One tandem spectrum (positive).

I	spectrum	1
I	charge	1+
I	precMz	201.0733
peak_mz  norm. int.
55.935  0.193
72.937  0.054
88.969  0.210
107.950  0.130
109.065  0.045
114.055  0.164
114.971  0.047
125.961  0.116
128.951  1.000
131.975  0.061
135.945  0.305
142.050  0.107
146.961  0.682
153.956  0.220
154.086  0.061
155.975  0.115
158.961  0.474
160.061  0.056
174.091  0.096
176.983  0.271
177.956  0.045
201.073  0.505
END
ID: Tentative composition C7H14NaO5+. Possibly formed in the source. Some main peaks are unassigned, so the spectrum may be mixed. Eluted at 66 s.

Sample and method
Organism or sample type: Homo sapiens
Acquired on: Q Exactive
Study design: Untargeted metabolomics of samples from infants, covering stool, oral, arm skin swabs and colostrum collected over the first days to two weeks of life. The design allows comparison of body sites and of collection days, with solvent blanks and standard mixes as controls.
This injection: method: C18 reverse phase, positive ESI, Q Exactive; extract: ethanol-water (9:1); run type: standard
MassIVE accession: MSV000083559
